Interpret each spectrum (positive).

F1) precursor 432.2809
	89.060; 0.35 C4H9O2+
	133.086; 0.37 C6H13O3+
	177.113; 0.18 C8H17O4+
	221.139; 0.07 C10H21O5+
	227.104; 0.15
	415.255; 1.00 C18H39O10+ (NH3 lost)
	416.258; 0.19
	432.281; 0.35 precursor
Annotation: [M+NH4]+ of C18H38O10, probably Nonaethylene glycol, OCCOCCOCCOCCOCCOCCOCCOCCOCCO. Likely class: Organooxygen compounds. RT 158 s.
Chance of each structure for C18H38O10 [M+NH4]+: 0.87 Nonaethylene glycol, OCCOCCOCCOCCOCCOCCOCCOCCOCCO; 0.13 other

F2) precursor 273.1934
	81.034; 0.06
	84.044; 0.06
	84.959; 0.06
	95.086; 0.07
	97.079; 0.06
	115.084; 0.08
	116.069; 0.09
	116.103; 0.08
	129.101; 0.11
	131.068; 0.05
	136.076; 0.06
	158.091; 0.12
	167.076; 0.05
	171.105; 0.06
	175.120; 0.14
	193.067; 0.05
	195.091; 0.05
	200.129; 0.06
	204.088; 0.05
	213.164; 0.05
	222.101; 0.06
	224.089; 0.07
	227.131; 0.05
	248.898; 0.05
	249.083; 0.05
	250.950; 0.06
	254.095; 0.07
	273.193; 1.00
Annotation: The ion is C12H25N4O3+. A better scan would help confirm this. RT 146 s.

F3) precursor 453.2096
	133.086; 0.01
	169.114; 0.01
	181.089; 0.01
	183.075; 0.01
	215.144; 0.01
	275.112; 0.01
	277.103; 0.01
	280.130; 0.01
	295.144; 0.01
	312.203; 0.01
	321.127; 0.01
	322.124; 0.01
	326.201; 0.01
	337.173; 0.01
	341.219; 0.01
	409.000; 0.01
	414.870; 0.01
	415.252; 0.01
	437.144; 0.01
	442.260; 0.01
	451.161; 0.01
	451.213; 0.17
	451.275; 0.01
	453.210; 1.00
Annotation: Ion formula probably C18H38KO10+. Another ion of the same compound would help confirm this. RT 157 s.

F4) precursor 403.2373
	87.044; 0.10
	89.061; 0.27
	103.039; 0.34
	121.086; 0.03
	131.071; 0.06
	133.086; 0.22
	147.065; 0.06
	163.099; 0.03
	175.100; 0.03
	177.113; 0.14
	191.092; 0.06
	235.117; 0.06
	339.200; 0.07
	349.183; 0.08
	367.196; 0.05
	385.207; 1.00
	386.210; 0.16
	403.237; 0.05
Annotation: Probably not a sample metabolite as such: magnesium adduct ion, MgC14H36N4O6Na+. RT 153 s.

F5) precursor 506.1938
	86.098; 0.15
	119.072; 0.26
	120.083; 0.15
	136.080; 0.39
	160.079; 0.09
	165.052; 0.09 C4H9N2O5+
	238.132; 0.11 C12H18N2O3+•
	252.105; 0.14
	254.117; 0.46 C16H16NO2+
	263.081; 0.11 C16H11N2O2+
	269.129; 0.42 C16H17N2O2+
	270.135; 0.09
	281.102; 0.09
	283.092; 0.09 C12H15N2O6+
	287.159; 0.09
	296.124; 0.11 C13H18N3O5+
	315.133; 0.98 C14H21NO7+•
	316.140; 0.09
	337.119; 0.11 C19H17N2O4+
	340.053; 0.09
	363.165; 0.13 C26H21NO+•
	371.222; 0.10
	412.037; 0.11
	433.175; 0.15 C25H25N2O5+ (C2H3NO2 lost)
	462.171; 0.11
	478.199; 0.44 C26H28N3O6+ (CO lost)
	503.267; 0.12
	506.191; 1.00 precursor
Annotation: C27H28N3O7+; most likely C27H27N3O7 as [M+H]+. No structure assigned. Likely class: Carboxylic acids and derivatives. A better scan would help confirm this. RT 154 s.
Chance of each structure for C27H27N3O7 [M+H]+: 0.12 NC1Cc2ccc(O)c(c2)Oc2ccc(cc2)CC(C(=O)O)NC(=O)C(Cc2ccc(O)cc2)NC1=O (in silico); 0.88 other

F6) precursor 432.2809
	89.060; 0.44 C4H9O2+
	133.086; 0.36 C6H13O3+
	134.090; 0.04
	177.113; 0.19 C8H17O4+
	221.138; 0.06 C10H21O5+
	415.254; 1.00 C18H39O10+ (NH3 lost)
	416.258; 0.18
	417.261; 0.04
	432.281; 0.33 precursor
Annotation: [M+NH4]+ of C18H38O10, probably Nonaethylene glycol, OCCOCCOCCOCCOCCOCCOCCOCCOCCO. Likely class: Organooxygen compounds. RT 156 s.
Chance of each structure for C18H38O10 [M+NH4]+: 0.87 Nonaethylene glycol, OCCOCCOCCOCCOCCOCCOCCOCCOCCO; 0.13 other

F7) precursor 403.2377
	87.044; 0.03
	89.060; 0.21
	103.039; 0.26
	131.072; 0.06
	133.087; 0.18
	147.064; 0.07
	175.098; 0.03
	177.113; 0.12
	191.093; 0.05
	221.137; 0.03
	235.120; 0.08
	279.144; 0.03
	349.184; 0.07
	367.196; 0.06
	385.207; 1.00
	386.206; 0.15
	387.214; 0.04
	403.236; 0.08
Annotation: Probably not a sample metabolite as such: magnesium adduct ion, MgC14H36N4O6Na+. RT 153 s.

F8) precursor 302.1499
	86.097; 0.04
	114.054; 0.07
	115.055; 0.03
	116.071; 0.16 C5H10NO2+
	117.058; 0.06
	130.064; 0.17
	132.081; 0.29 C9H10N+
	142.065; 0.10 C10H8N+
	142.120; 0.05
	144.080; 0.08 C10H10N+
	159.091; 1.00
	160.095; 0.12
	170.061; 0.14 C11H8NO+
	171.073; 0.06
	172.076; 0.06 C11H10NO+
	205.095; 0.06
	243.117; 0.05
	247.160; 0.04
	255.133; 0.04
	257.129; 0.09 C15H17N2O2+ (CH3NO lost)
	285.123; 0.90 C16H17N2O3+ (NH3 lost)
	286.128; 0.14
	287.131; 0.05
	302.151; 0.38 precursor
Annotation: The ion is C16H20N3O3+. A better scan would help confirm this. RT 154 s.

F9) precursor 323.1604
	97.068; 0.06
	101.880; 0.04
	120.079; 0.09
	123.044; 0.06 C7H7O2+
	124.076; 1.00 C7H10NO+
	125.077; 0.22
	136.075; 0.05 C8H10NO+
	137.059; 0.08 C8H9O2+
	150.055; 0.09 C8H8NO2+
	157.097; 0.10 C7H13N2O2+
	159.119; 0.05
	165.055; 0.10 C9H9O3+
	166.089; 0.09
	177.109; 0.05
	178.103; 0.04
	188.147; 0.06
	193.133; 0.05
	200.114; 0.06
	202.015; 0.05
	223.107; 0.07
	242.136; 0.04
	243.076; 0.04 C13H11N2O3+ (C3H12O2 lost)
	257.044; 0.04
	270.119; 0.06
	277.157; 0.05
	303.141; 0.07
	305.132; 0.05
	306.138; 0.16
Annotation: C16H23N2O5+; most likely C16H22N2O5 as [M+H]+. No structure assigned. RT 155 s.

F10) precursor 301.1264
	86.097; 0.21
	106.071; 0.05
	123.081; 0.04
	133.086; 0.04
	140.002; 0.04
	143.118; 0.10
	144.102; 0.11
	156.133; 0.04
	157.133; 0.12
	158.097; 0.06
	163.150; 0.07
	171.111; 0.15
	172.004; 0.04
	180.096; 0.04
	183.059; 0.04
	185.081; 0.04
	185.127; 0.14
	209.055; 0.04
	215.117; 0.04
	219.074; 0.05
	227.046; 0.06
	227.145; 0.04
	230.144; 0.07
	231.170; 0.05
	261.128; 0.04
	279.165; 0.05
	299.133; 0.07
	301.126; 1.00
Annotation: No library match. No confident formula. Low-mass fragments fit 123.081 C8H11O+, 86.097 C5H12N+. Often a marker: 86.097 (leucine or isoleucine immonium); isomers are possible. RT 146 s.

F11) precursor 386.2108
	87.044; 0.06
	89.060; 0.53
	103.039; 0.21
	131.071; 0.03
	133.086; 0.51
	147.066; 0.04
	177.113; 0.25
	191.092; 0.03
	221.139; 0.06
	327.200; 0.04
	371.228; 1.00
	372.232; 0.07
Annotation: Probably not a sample metabolite as such: magnesium adduct ion, MgC13H34N2O9+. RT 152 s.

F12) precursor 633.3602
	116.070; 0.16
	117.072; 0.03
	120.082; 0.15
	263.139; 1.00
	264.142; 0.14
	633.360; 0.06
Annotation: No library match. No confident formula. Low-mass fragments fit 120.082 C8H10N+, 116.070 C5H10NO2+. RT 149 s.

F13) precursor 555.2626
	133.100; 0.02
	141.104; 0.02
	145.017; 0.02
	146.096; 0.01
	166.062; 0.01
	187.069; 0.01
	193.098; 0.01
	200.141; 0.03
	226.133; 0.02
	228.135; 0.02
	230.114; 0.06
	245.174; 0.01 C13H25O4+
	258.000; 0.01
	259.124; 0.01
	299.150; 0.01 C15H23O6+
	301.142; 0.01
	327.203; 0.02 C14H31O8+
	365.168; 0.01
	373.225; 0.01 C19H33O7+
	393.210; 0.13 C16H34NaO9+
	394.214; 0.02
	439.261; 0.01
	514.217; 0.01
	552.262; 0.02
	553.105; 0.01
	553.192; 0.16
	553.254; 0.01
	555.262; 1.00 precursor
Annotation: C22H44NaO14+; most likely C22H44O14 as [M+Na]+. No structure assigned. Likely class: Organooxygen compounds. Another ion of the same compound would help confirm this. RT 144 s.

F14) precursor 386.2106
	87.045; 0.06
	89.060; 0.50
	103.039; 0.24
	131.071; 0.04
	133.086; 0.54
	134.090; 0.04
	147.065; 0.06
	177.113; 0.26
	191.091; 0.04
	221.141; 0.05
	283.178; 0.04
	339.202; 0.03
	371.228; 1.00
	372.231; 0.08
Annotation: Probably not a sample metabolite as such: magnesium adduct ion, MgC13H34N2O9+. RT 153 s.

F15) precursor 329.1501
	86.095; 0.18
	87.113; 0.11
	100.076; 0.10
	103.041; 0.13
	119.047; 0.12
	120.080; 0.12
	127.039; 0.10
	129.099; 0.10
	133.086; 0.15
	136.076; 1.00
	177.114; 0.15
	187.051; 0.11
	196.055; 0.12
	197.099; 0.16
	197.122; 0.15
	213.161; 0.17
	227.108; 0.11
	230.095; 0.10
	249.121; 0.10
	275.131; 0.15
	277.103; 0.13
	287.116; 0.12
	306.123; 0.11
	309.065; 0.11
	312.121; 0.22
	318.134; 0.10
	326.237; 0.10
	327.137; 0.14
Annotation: C18H21N2O4+; most likely C18H20N2O4 as [M+H]+. No structure assigned. RT 155 s.

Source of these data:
Organism: Homo sapiens
MS platform: maXis impact HD
Study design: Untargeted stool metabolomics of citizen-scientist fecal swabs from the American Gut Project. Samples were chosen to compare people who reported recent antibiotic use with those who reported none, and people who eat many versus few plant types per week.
Material: stool (fecal swab)
Extract: 90% ethanol-water
Method: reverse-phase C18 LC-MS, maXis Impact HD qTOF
Study: American Gut Phase 1 - Metabolomics
Repository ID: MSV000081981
